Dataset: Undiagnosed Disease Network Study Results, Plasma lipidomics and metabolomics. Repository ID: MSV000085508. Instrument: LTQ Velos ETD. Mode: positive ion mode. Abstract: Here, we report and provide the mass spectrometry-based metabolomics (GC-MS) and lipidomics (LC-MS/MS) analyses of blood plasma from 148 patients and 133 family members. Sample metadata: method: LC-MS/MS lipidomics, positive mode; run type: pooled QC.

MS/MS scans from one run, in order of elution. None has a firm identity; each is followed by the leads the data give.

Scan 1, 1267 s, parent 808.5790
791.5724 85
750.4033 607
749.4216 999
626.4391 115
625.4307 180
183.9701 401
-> Best ion formula, uncertain: C44H84NNaO8P+. A better scan would help confirm this. Some main peaks are unassigned, so the spectrum may be mixed.

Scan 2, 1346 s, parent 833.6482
833.6511 25 C47H91N2NaO6P+ (precursor)
774.5771 288 C44H82NNaO6P+ (loss of C3H9N)
650.5837 999
628.6025 21
610.5918 31
146.9817 105 C2H5NaO4P+
-> Probably SM 42:3;O2, C47H91N2O6P, as [M+Na]+. (p = 0.85)

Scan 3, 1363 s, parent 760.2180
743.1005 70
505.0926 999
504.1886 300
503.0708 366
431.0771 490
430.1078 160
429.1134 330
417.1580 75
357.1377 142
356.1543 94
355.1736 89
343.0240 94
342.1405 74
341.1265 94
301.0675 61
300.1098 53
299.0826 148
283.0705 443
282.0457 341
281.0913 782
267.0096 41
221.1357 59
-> Reads as siloxane background ion. A better scan would help confirm this. (p = 0.93)

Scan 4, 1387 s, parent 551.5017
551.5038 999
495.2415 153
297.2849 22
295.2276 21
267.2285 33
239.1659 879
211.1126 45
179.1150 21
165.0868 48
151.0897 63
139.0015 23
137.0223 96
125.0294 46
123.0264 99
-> Ion formula C35H67O4+; adduct and structure open. A better scan would help confirm this.

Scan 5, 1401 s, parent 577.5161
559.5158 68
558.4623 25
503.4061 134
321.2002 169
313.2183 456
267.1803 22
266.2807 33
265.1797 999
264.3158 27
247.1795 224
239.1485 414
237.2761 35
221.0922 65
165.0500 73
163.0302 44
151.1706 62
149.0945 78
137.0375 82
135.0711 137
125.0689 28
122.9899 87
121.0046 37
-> Ion formula C37H69O4+; adduct and structure open. A better scan would help confirm this.

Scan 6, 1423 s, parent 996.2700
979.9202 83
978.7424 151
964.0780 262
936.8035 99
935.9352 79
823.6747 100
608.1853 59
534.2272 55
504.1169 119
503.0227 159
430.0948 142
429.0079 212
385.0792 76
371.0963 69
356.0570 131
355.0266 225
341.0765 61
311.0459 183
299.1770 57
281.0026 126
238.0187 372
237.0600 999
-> Reads as siloxane background ion. A better scan would help confirm this. (p = 0.93)

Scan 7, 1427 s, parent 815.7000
798.6163 34
797.6765 247
796.6015 53
786.3307 28
785.4409 72
755.8887 26
559.4713 23
184.9969 73
184.0164 999 C7H7NO3P+
-> Best ion formula, uncertain: C47H96N2O6P+. A better scan would help confirm this. (p = 0.89)

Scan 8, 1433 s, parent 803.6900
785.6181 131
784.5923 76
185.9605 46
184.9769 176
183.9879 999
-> Best ion formula, uncertain: C46H94N2O6P+. What was isolated is the M+2 isotope of that ion.

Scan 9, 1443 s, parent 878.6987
861.6143 31
860.7061 34
820.6763 57
819.5735 329
818.5970 603
817.8199 95
695.6289 27
694.6619 21
592.4523 58
184.0006 999 C3H7NO6P+
-> Probably PC O-44:5, C52H96NO7P, as [M+H]+. A better scan would help confirm this. (p = 0.73)

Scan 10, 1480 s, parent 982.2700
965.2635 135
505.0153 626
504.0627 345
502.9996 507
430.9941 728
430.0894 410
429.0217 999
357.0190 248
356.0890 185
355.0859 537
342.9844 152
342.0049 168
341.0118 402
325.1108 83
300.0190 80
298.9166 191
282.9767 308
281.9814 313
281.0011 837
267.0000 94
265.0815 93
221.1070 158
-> Reads as siloxane background ion. A better scan would help confirm this. (p = 0.92)

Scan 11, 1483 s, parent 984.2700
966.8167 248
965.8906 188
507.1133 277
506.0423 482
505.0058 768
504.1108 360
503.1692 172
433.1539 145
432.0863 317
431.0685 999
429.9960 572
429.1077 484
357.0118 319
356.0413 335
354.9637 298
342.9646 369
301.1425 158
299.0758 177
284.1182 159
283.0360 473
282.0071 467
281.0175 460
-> Reads as siloxane background ion. A better scan would help confirm this. (p = 0.93)

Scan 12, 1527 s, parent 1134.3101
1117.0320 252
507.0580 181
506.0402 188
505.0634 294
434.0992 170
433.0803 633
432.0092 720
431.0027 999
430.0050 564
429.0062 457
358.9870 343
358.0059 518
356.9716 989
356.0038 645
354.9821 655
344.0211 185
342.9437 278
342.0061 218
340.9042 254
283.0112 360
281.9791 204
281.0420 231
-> Reads as siloxane background ion. A better scan would help confirm this. (p = 0.93)

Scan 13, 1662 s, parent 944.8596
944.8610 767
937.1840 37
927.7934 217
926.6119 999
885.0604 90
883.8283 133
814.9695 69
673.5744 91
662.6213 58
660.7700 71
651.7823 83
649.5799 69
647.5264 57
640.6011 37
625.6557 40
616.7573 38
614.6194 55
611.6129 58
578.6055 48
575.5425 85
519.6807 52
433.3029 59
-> Best ion formula, uncertain: C60H114NO6+.

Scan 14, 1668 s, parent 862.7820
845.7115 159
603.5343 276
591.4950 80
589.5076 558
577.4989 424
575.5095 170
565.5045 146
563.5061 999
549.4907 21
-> Ion formula C54H104NO6+; adduct and structure open.

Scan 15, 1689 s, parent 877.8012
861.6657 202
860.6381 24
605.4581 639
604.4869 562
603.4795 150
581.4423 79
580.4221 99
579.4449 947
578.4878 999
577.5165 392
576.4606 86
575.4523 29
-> Best ion formula, uncertain: C55H106NO6+. What was isolated is the M+1 isotope of that ion.

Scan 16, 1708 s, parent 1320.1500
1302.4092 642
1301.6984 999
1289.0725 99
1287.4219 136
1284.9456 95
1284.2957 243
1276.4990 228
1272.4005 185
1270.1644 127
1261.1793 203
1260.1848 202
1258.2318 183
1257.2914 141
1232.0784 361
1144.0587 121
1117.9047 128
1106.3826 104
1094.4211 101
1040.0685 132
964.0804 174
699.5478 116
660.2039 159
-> Ion formula C90H152NaO4+; adduct and structure open. Another ion of the same compound would help confirm this.

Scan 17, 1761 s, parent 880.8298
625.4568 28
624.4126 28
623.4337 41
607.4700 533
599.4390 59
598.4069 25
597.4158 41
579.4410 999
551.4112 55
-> Best ion formula, uncertain: C55H110NO6+. Some main peaks are unassigned, so the spectrum may be mixed.
